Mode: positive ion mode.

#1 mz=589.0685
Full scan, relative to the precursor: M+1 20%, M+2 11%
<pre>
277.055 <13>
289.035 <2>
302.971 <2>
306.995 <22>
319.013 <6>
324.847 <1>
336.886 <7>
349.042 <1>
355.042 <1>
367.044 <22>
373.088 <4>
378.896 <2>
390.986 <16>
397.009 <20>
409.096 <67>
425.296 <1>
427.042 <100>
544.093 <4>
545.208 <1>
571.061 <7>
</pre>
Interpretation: Formula: undetermined. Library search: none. It comes off at 15.1 min. Collision energy 35.

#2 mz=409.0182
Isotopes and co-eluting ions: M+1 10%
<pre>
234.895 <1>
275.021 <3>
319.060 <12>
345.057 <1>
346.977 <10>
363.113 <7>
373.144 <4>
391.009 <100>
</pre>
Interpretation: Reads as inorganic or metal-containing ion. This scan alone may not settle the call. It comes off at 15.1 min. Collision energy 35.

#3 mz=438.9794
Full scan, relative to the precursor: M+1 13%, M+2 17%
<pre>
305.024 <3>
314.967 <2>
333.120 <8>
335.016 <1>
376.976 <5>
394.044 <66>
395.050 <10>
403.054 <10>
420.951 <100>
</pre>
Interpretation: Reads as inorganic or metal-containing ion. This scan alone may not settle the call. It comes off at 15.2 min. Collision energy 35.

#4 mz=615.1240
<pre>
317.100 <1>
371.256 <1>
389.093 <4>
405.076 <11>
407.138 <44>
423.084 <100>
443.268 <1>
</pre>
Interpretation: Formula candidates: C28H29ClNaO12+, score 0.28. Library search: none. The spectrum may be mixed. It comes off at 15.2 min. Collision energy 35.

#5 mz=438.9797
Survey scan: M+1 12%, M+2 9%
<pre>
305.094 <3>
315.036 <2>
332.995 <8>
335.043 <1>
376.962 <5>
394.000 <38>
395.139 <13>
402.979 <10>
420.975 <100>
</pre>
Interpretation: Reads as inorganic or metal-containing ion. This scan alone may not settle the call. It comes off at 15.2 min. Collision energy 35.

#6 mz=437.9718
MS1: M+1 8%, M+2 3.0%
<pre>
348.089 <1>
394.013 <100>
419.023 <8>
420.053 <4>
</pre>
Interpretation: Reads as inorganic or metal-containing ion. This scan alone may not settle the call. It comes off at 15.2 min. Collision energy 35.

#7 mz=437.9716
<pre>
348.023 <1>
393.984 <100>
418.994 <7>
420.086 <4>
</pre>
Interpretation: Reads as inorganic or metal-containing ion. It comes off at 15.2 min. Collision energy 35.

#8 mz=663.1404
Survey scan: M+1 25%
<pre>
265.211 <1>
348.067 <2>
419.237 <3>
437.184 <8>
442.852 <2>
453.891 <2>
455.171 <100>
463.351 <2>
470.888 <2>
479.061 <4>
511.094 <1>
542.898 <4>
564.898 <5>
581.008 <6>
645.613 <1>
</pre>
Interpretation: Formula: undetermined. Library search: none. It comes off at 15.5 min. Collision energy 35.

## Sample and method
Listed for the study as a whole: Petroselinum crispum, blank sample
Instrument: LTQ-FT (Thermo Fisher Scientific)
Sample: tissue: root; organism: Petroselinum crispum; cultivar: Paramount; treatment: cultivation shelf grown
Data set: LC-MS analysis of parsley
Repository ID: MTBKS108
